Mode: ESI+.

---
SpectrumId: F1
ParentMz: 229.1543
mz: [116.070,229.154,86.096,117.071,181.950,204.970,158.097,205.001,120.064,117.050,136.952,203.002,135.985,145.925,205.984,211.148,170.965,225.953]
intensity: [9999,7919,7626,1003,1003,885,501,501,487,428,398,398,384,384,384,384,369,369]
annotation: ["C5H10NO2+","C11H21N2O3+ precursor","C5H12N+",null,null,null,"C11H12N+",null,null,null,null,null,null,null,null,null,null,null]
Result: Ion C11H21N2O3+, likely [M+H]+ of C11H20N2O3; structure open. Likely class: Carboxylic acids and derivatives. This scan alone may not settle the call. Eluted at 60 s.
Candidates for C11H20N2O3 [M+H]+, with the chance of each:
- H-Ile-Pro-OH, CCC(C)C(N)C(=O)N1CCCC1C(=O)O, p=0.09
- Leucylproline, CC(C)CC(N)C(=O)N1CCCC1C(=O)O, p=0.07
- other, p=0.84

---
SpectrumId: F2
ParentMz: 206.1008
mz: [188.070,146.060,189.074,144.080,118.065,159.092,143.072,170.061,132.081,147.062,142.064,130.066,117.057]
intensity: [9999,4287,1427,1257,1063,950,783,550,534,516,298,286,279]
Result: Small ions: 132.081 C9H10N+, 118.065 C8H8N+. Eluted at 60 s.

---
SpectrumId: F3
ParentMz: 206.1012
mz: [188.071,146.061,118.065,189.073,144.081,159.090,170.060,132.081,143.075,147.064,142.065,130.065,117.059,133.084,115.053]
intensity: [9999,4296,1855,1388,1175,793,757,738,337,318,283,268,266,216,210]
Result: Small ions: 144.081 C10H10N+, 132.081 C9H10N+, 118.065 C8H8N+. Eluted at 62 s.

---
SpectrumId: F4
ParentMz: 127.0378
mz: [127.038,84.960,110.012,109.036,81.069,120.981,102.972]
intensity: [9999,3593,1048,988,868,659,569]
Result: Reads as inorganic or metal-containing ion. This scan alone may not settle the call. Eluted at 66 s.

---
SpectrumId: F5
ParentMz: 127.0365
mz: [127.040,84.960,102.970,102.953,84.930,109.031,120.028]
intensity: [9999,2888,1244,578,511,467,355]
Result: Reads as inorganic or metal-containing ion. This scan alone may not settle the call. Eluted at 73 s.

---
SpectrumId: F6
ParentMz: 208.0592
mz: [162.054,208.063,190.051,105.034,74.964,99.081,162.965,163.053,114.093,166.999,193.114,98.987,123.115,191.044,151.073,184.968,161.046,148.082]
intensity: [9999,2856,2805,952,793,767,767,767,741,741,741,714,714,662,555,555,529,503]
annotation: ["C9H8NO2+",null,"C10H8NO3+","C7H5O+",null,null,null,null,null,null,null,null,null,null,null,null,null,null]
Result: Ion C10H10NO4+, likely [M+H]+ of C10H9NO4; structure open. This scan alone may not settle the call. Eluted at 89 s.

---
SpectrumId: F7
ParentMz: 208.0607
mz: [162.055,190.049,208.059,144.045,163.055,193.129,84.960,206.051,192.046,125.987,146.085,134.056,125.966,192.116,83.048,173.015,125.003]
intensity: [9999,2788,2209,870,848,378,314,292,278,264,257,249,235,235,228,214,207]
annotation: ["C9H8NO2+","C10H8NO3+","C10H10NO4+ precursor","C9H6NO+",null,null,null,null,null,null,null,null,null,null,null,null,null]
Result: Ion C10H10NO4+, likely [M+H]+ of C10H9NO4; structure open. This scan alone may not settle the call. Eluted at 91 s.

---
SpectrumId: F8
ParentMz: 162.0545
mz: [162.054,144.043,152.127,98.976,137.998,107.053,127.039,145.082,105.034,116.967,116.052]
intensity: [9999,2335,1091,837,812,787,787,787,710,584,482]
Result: The ion is C9H8NO2+. This scan alone may not settle the call. Eluted at 91 s.

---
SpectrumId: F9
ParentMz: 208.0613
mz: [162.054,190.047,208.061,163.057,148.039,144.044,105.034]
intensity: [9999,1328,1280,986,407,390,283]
annotation: ["C9H8NO2+",null,"C10H10NO4+ precursor",null,"C8H6NO2+",null,null]
Result: Ion C10H10NO4+, likely [M+H]+ of C10H9NO4; structure open. This scan alone may not settle the call. Eluted at 97 s.

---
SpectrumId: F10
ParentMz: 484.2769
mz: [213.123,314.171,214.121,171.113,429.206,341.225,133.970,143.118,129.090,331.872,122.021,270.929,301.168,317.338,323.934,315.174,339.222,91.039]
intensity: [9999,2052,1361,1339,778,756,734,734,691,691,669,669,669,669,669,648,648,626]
annotation: ["C10H17N2O3+","C14H24N3O5+",null,"C8H15N2O2+",null,"C21H29N2O2+",null,"C7H15N2O+","C7H13O2+",null,null,null,null,null,null,null,"C13H31N4O6+","C3H7O3+"]
Result: Ion C22H38N5O7+, likely [M+H]+ of C22H37N5O7; structure open. This scan alone may not settle the call. Eluted at 109 s.

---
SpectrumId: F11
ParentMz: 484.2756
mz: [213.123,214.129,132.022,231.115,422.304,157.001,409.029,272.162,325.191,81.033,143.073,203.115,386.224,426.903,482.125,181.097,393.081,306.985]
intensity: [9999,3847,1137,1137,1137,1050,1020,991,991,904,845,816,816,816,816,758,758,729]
annotation: ["C10H17N2O3+",null,null,"C18H15+",null,null,null,"C12H22N3O4+","C20H25N2O2+","C5H5O+",null,"C7H15N4O3+",null,null,null,"C9H13N2O2+",null,null]
Result: Ion C22H38N5O7+, likely [M+H]+ of C22H37N5O7; structure open. This scan alone may not settle the call. Eluted at 110 s.

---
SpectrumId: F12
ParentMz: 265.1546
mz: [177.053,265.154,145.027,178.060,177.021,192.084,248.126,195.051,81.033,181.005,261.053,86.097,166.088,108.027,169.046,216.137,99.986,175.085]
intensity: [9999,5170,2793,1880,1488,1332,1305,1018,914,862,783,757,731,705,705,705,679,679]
annotation: ["C10H9O3+","C14H21N2O3+ precursor","C9H5O2+",null,null,null,"C14H18NO3+",null,"C5H5O+",null,null,"C5H12N+",null,null,null,null,null,null]
Result: Tentatively Feruloylputrescine, COc1cc(C=CC(=O)NCCCCN)ccc1O (C14H20N2O3, [M+H]+). Likely class: Cinnamic acids and derivatives. Eluted at 110 s.
Candidates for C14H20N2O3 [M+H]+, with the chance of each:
- Feruloylputrescine, COc1cc(C=CC(=O)NCCCCN)ccc1O, p=0.51
- COc1ccc(C=CC(=O)NCCCCN)cc1O, p=0.06
- other, p=0.43

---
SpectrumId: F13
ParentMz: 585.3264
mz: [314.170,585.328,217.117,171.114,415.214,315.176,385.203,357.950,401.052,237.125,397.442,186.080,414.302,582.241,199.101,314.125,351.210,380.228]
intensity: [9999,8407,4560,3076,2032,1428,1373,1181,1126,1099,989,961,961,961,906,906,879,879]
annotation: [null,"C26H45N6O9+ precursor",null,"C8H15N2O2+",null,null,null,null,null,"C12H17N2O3+",null,null,null,null,null,null,null,null]
Result: Ion C26H45N6O9+, likely [M+H]+ of C26H44N6O9; structure open. Likely class: Polypeptides. This scan alone may not settle the call. Eluted at 111 s.
Candidates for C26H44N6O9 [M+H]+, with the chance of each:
- CC(N)C(=O)NC(C(=O)NC(C(=O)N1CCCC1C(=O)N1CCCC1C(=O)NC(C(=O)O)C(C)O)C(C)O)C(C)C (in silico), p=0.14
- other, p=0.86

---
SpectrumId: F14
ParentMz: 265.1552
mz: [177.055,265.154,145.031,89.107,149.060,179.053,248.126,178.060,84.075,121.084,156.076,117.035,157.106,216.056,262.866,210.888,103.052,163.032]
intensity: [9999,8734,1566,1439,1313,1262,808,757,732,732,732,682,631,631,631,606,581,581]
annotation: ["C10H9O3+","C14H21N2O3+ precursor",null,"C4H13N2+","C9H9O2+",null,null,null,null,null,null,null,null,null,null,null,null,null]
Result: Likely Feruloylputrescine, COc1cc(C=CC(=O)NCCCCN)ccc1O or a close isomer (C14H20N2O3, [M+H]+). Likely class: Cinnamic acids and derivatives. Eluted at 111 s.
Candidates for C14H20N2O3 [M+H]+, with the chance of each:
- Feruloylputrescine, COc1cc(C=CC(=O)NCCCCN)ccc1O, p=0.45
- COc1ccc(C=CC(=O)NCCCCN)cc1O, p=0.23
- other, p=0.32

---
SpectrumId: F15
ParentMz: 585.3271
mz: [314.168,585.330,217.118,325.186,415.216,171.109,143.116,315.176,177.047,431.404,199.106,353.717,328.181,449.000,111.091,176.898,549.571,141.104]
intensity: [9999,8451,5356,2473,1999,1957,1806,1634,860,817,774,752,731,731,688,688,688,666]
annotation: ["C9H24N5O7+","C26H45N6O9+ precursor",null,null,null,null,null,null,null,null,null,null,"C10H26N5O7+",null,"C6H11N2+",null,null,null]
Result: Ion C26H45N6O9+, likely [M+H]+ of C26H44N6O9; structure open. Likely class: Polypeptides. This scan alone may not settle the call. Eluted at 111 s.
Candidates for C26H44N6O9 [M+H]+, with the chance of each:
- CC(N)C(=O)NC(C(=O)NC(C(=O)N1CCCC1C(=O)N1CCCC1C(=O)NC(C(=O)O)C(C)O)C(C)O)C(C)C (in silico), p=0.12
- other, p=0.88

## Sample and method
Sample origin: Homo sapiens
Acquired on: impact
Clinical group: healthy
Method: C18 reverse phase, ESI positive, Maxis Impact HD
Extract: ethanol-water (9:1)
Time: day 0
Material: feces
Dataset: Malawi Legume Study
